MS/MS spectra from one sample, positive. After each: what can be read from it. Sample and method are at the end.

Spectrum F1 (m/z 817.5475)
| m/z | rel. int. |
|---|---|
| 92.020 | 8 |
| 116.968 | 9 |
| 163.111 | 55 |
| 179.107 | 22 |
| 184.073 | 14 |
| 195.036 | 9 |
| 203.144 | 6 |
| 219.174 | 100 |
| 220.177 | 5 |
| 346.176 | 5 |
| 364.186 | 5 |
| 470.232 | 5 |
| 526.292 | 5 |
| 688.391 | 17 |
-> Best ion formula, uncertain: C48H73N4O7+. (p = 0.67). tR 7.5 min.
Candidates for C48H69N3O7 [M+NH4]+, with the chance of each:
  CC(C)(C)c1cc(Cn2c(=O)n(Cc3cc(C(C)(C)C)c(O)c(C(C)(C)C)c3)c(=O)n(Cc3cc(C(C)(C)C)c(O)c(C(C)(C)CO)c3)c2=O)cc(C(C)(C)C)c1O (in silico), p=7%
  CC(C)(C)c1cc(Cn2c(=O)n(Cc3cc(C(C)(C)C)c(O)c(C(C)(C)C)c3)c(=O)n(Cc3cc(C(C)(C)C)c(O)c(C(C)(C)C)c3O)c2=O)cc(C(C)(C)C)c1O (in silico), p=5%
  CC(C)(C)c1cc(Cn2c(=O)n(Cc3cc(C(C)(C)C)c(O)c(C(C)(C)C)c3)c(=O)n(C(O)c3cc(C(C)(C)C)c(O)c(C(C)(C)C)c3)c2=O)cc(C(C)(C)C)c1O (in silico), p=4%
  not listed, p=84%

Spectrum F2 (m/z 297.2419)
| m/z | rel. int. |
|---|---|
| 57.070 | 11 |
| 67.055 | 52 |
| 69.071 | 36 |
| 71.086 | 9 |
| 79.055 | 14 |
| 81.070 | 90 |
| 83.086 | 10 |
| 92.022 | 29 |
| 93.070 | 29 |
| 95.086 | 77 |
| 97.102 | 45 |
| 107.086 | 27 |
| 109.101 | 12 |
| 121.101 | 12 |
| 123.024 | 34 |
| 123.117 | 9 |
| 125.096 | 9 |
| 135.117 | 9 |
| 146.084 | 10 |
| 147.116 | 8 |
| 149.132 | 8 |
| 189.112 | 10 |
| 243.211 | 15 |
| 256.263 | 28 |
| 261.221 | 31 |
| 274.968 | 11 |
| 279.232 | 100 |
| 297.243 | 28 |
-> Mass differences fit H2O to 279.232, 2 H2O to 261.221, 3 H2O to 243.211. Ion formula C18H33O3+; adduct and structure open. (p = 1.00). tR 7.5 min.

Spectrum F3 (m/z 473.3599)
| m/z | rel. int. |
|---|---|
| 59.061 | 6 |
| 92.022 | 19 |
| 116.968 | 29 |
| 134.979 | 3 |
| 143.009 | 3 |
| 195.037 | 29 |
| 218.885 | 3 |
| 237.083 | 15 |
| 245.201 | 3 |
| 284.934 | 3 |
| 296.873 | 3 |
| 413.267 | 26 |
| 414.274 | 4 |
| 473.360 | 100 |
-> Best ion formula, uncertain: C28H50NaO4+. This ion alone may not settle the call. tR 7.6 min.

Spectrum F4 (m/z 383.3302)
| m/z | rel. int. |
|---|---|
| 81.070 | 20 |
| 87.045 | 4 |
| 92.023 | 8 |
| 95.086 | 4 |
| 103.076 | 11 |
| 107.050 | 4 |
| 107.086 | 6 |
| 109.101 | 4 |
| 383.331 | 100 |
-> Ion C27H43O+, likely [M+H]+ of C27H42O; structure open. Likely class: Steroids and steroid derivatives. (p = 0.72). tR 7.7 min.
Candidates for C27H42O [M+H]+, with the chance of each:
  3,5-cholestadien-7-one, CC(C)CCCC(C)C1CCC2C3C(=O)C=C4C=CCCC4(C)C3CCC12C, p=38%
  CC(C)CCCC(C)C1CCC2C3=CC=C4CC(=O)CCC4(C)C3CCC21C, p=13%
  CC(C)CCCC(C)C1CCC2C3C(C=O)=C4C=CCCC4(C)C3CCC12C, p=6%
  CC(C)CCCC(C)C1CCC2C3CC(=O)C4=CC=CCC4(C)C3CCC12C, p=3%
  not listed, p=40%

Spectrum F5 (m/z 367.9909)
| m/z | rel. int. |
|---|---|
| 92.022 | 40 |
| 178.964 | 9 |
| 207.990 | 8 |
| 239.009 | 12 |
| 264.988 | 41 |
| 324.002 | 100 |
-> Reads as iron adduct ion (FeC9H14NO11+). (p = 0.81). tR 7.8 min.

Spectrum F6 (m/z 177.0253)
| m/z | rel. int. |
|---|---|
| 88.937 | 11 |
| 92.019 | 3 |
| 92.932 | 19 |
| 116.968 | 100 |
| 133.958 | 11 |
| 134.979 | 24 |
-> Likely inorganic or metal-containing ion. (p = 0.80). tR 7.8 min.

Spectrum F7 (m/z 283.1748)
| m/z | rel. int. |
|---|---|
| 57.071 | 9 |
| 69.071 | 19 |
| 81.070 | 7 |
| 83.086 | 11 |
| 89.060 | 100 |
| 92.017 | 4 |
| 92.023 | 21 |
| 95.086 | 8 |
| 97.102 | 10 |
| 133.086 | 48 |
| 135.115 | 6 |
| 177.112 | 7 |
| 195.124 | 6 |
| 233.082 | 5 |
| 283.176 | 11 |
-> Likely Hexaethylene glycol, OCCOCCOCCOCCOCCOCCO or a close isomer (C12H26O7, [M+H]+). (p = 0.90). tR 8.2 min.
Candidates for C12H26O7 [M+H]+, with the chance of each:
  Hexaethylene glycol, OCCOCCOCCOCCOCCOCCO, p=45%
  not listed, p=55%

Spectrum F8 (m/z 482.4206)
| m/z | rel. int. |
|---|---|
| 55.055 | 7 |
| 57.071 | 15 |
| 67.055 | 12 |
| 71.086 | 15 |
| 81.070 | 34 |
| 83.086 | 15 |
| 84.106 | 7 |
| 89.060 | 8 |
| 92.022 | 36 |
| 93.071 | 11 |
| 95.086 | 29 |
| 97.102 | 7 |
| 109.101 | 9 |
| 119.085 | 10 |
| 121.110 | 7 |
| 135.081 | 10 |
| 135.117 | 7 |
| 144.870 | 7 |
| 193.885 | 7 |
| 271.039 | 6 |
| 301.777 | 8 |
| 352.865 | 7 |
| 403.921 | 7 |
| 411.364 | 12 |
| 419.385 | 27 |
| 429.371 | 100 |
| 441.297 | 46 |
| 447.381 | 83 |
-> Ion C29H56NO4+, likely [M+NH4]+ of C29H52O4; structure open. tR 8.3 min.

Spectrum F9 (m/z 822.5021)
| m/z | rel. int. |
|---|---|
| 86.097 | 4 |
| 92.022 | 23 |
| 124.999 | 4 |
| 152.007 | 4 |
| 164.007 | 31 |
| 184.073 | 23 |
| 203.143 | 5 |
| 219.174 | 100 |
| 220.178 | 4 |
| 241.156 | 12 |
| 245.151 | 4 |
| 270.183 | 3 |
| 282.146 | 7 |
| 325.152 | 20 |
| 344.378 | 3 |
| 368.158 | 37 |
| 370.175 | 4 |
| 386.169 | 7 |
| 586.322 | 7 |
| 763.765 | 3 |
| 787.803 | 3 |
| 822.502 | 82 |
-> Best ion formula, uncertain: C48H69N3NaO7+. This ion alone may not settle the call. (p = 0.71). tR 8.4 min.

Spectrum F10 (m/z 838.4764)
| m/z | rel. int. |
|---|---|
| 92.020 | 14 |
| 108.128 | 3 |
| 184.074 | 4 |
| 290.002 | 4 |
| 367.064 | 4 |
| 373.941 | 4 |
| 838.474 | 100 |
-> Best ion formula, uncertain: C48H69KN3O7+. This ion alone may not settle the call. tR 8.4 min.

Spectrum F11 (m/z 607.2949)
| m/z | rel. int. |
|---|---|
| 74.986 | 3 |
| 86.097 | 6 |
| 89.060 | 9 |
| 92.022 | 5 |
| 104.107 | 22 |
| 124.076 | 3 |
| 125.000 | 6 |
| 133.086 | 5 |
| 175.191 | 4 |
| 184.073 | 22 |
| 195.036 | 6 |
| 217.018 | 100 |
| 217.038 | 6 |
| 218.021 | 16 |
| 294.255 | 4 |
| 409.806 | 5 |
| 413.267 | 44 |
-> Fragments with one fitting formula: 104.107 C5H14NO+, 89.060 C4H9O2+, 86.097 C5H12N+. Possible markers: 104.107 (choline). Formula: undetermined. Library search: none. tR 8.5 min.

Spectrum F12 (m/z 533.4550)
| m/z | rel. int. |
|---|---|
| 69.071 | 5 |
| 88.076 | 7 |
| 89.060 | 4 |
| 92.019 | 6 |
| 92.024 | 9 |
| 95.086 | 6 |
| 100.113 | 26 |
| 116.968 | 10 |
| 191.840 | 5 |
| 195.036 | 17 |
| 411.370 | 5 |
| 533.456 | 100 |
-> Ion formula C32H62NaO4+; adduct and structure open. This ion alone may not settle the call. tR 8.6 min.

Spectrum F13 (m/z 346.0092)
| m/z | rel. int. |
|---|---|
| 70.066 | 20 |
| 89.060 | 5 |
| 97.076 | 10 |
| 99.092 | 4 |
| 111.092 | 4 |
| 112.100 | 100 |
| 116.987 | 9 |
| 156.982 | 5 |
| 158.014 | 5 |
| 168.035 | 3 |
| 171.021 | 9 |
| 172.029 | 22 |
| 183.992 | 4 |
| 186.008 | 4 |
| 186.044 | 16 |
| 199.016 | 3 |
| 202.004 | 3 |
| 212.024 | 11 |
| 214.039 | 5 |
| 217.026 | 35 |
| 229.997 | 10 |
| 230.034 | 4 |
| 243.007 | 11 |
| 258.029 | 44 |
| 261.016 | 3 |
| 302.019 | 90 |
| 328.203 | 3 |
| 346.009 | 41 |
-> Mass differences fit CO2 to 302.019. Fragments with one fitting formula: 97.076 C5H9N2+, 89.060 C4H9O2+, 70.066 C4H8N+. Possible markers: 70.066 (proline immonium). Formula: undetermined. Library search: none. tR 8.7 min.

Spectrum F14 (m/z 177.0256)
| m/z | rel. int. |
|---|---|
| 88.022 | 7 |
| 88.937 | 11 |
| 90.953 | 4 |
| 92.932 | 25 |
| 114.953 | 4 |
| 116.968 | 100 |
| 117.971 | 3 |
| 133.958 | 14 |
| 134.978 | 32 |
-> Likely inorganic or metal-containing ion. (p = 0.80). tR 8.7 min.

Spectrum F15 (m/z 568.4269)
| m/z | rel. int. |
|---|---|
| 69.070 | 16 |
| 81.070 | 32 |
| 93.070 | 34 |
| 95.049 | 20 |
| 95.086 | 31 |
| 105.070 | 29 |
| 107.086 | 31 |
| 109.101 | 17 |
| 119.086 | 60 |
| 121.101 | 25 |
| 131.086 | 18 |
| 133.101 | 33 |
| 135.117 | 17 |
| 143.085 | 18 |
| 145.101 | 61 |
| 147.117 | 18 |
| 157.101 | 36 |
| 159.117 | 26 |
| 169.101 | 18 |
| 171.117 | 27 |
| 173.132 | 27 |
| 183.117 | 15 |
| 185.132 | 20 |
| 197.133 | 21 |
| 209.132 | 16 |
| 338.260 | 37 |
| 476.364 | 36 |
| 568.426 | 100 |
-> Fragments with one fitting formula: 133.101 C10H13+, 119.086 C9H11+, 93.070 C7H9+. Formula: undetermined. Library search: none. tR 8.8 min.

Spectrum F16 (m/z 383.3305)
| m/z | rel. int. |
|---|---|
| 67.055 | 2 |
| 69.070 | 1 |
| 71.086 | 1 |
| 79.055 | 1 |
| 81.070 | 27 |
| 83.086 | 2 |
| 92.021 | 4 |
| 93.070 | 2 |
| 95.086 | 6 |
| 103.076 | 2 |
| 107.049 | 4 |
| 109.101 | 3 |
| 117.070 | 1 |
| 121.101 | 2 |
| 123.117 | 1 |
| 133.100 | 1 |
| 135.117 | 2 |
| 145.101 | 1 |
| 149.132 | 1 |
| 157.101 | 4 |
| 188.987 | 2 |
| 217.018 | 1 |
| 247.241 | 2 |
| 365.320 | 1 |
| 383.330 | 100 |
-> Ion C27H43O+, likely [M+H]+ of C27H42O; structure open. Likely class: Steroids and steroid derivatives. (p = 0.70). tR 8.8 min.
Candidates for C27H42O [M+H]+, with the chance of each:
  3,5-cholestadien-7-one, CC(C)CCCC(C)C1CCC2C3C(=O)C=C4C=CCCC4(C)C3CCC12C, p=38%
  CC(C)CCCC(C)C1CCC2C3=CC=C4CC(=O)CCC4(C)C3CCC21C, p=13%
  CC(C)CCCC(C)C1CCC2C3C(C=O)=C4C=CCCC4(C)C3CCC12C, p=6%
  CC(C)CCCC(C)C1CCC2C3CC(=O)C4=CC=CCC4(C)C3CCC12C, p=3%
  not listed, p=40%

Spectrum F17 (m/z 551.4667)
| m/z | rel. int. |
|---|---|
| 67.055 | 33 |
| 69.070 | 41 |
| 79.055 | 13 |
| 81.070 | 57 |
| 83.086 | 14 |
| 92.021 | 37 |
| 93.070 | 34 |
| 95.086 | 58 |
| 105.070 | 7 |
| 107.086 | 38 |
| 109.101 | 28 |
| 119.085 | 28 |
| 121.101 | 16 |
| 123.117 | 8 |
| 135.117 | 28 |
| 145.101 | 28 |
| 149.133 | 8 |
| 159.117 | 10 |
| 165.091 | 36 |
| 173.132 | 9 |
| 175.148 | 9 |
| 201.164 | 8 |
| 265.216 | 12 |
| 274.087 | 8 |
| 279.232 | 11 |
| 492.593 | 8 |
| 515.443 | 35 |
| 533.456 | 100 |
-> Fragments with one fitting formula: 95.086 C7H11+, 81.070 C6H9+, 69.070 C5H9+. Formula: undetermined. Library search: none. tR 8.8 min.

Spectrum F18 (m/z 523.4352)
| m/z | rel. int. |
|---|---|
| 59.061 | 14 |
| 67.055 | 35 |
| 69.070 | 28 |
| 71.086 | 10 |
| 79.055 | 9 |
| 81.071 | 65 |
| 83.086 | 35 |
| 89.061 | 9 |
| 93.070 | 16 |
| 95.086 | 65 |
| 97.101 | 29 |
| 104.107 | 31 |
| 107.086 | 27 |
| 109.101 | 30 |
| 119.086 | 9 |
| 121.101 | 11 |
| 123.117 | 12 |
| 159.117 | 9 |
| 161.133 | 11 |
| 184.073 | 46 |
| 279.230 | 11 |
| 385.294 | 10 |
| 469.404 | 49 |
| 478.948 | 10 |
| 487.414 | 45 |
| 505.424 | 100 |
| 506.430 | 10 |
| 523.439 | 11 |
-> Mass differences fit 3 H2O to 469.404. Fragments with one fitting formula: 95.086 C7H11+, 81.071 C6H9+, 67.055 C5H7+. Formula: undetermined. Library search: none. tR 8.9 min.

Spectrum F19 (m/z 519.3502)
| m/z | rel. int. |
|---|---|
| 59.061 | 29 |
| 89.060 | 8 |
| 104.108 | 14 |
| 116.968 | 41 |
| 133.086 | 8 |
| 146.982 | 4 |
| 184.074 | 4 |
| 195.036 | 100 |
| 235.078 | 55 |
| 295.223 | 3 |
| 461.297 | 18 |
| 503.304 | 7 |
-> Fragments with one fitting formula: 133.086 C6H13O3+, 104.108 C5H14NO+, 89.060 C4H9O2+. Formula: undetermined. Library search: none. tR 8.9 min.

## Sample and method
Mass spectrometer: Q-Exactive MS
Study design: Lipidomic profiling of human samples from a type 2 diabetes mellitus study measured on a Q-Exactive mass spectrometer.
Run type: pooled QC
Data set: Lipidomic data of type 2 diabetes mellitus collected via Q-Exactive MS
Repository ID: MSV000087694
